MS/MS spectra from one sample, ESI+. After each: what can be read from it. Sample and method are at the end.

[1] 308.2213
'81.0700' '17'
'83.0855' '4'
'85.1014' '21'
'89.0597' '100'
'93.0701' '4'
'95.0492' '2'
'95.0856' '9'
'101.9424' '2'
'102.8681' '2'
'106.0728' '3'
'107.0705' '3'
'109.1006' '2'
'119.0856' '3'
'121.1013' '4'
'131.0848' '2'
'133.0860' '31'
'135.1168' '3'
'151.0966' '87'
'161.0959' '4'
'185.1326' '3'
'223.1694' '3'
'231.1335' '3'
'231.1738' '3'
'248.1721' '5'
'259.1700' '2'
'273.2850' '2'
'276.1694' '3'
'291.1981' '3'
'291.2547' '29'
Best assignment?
Best ion formula, uncertain: C18H30NO3+. This scan alone may not settle the call. Retention time: 10.4 min.
Peak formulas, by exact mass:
  m/z 81.0700 C6H9+
  m/z 85.1014 C6H13+
  m/z 95.0856 C7H11+
  m/z 121.1013 C9H13+ (loss of C9H17NO3)

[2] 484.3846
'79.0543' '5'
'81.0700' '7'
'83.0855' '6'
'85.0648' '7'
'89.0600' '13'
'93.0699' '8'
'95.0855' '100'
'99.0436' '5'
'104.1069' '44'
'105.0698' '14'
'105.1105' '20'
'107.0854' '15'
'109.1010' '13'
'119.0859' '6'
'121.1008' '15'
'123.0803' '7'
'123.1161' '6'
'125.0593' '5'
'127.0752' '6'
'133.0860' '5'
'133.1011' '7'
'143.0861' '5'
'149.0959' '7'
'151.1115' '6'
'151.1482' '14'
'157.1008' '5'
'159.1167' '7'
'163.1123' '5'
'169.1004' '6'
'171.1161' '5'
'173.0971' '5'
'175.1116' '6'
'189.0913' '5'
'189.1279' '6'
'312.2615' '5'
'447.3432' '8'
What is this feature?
Ion formula C24H54NO8+; adduct and structure open. Class: Organooxygen compounds. This scan alone may not settle the call. Retention time: 10.4 min.
Peak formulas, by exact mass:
  m/z 79.0543 C6H7+
  m/z 81.0700 C6H9+
  m/z 83.0855 C6H11+
  m/z 85.0648 C5H9O+
  m/z 89.0600 C4H9O2+
  m/z 93.0699 C7H9+
  m/z 95.0855 C7H11+
  m/z 99.0436 C5H7O2+
  m/z 105.0698 C8H9+
  m/z 107.0854 C8H11+
  m/z 109.1010 C8H13+
  m/z 119.0859 C9H11+
  m/z 121.1008 C9H13+
  m/z 123.0803 C8H11O+
  m/z 123.1161 C9H15+
  m/z 125.0593 C7H9O2+
  m/z 127.0752 C7H11O2+
  m/z 133.0860 C6H13O3+
  m/z 133.1011 C10H13+
  m/z 143.0861 C11H11+
  m/z 149.0959 C10H13O+
  m/z 151.1115 C10H15O+
  m/z 151.1482 C11H19+
  m/z 157.1008 C12H13+
  m/z 159.1167 C12H15+
  m/z 163.1123 C11H15O+
  m/z 169.1004 C13H13+
  m/z 171.1161 C13H15+
  m/z 175.1116 C12H15O+
  m/z 189.0913 C12H13O2+
  m/z 189.1279 C13H17O+

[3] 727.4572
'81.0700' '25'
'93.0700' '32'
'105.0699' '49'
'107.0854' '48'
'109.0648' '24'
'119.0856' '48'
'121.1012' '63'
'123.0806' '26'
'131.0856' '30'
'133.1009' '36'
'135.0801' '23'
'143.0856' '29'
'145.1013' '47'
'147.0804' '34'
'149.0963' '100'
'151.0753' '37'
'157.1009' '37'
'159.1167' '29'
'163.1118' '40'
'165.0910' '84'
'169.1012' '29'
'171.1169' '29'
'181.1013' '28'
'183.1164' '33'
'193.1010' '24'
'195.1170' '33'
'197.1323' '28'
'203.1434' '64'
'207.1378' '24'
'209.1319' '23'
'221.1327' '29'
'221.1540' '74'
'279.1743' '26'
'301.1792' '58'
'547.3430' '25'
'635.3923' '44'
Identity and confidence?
Tentative formulas, best first: C46H63O7+ (score 0.52, explains 100%). If right, neutral C46H62O7, [M+H]+. Assuming C46H63O7+: peaks explained: 635.3923 C39H55O7+, 547.3430 C35H47O5+, 301.1792 C19H25O3+, 279.1743 C20H23O+, 221.1540 C14H21O2+, 221.1327 C17H17+, 209.1319 C16H17+, 207.1378 C13H19O2+, 203.1434 C14H19O+, 197.1323 C15H17+, 195.1170 C15H15+, 193.1010 C15H13+, 183.1164 C14H15+, 181.1013 C14H13+, 171.1169 C13H15+, 169.1012 C13H13+, 165.0910 C10H13O2+, 163.1118 C11H15O+, 159.1167 C12H15+, 157.1009 C12H13+, 151.0753 C9H11O2+, 149.0963 C10H13O+, 147.0804 C10H11O+, 145.1013 C11H13+, 143.0856 C11H11+, 135.0801 C9H11O+, 133.1009 C10H13+, 131.0856 C10H11+, 123.0806 C8H11O+, 121.1012 C9H13+, 119.0856 C9H11+, 109.0648 C7H9O+, 107.0854 C8H11+, 105.0699 C8H9+, 93.0700 C7H9+, 81.0700 C6H9+. Retention time: 10.4 min.

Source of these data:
Source given for the study: environmental samples
MS platform: Q Exactive
Method: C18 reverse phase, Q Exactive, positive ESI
Extract: solid phase extraction (PPL), methanol
Material: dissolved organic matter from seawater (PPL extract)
Data set: Lab ETNP 2017 and 2018
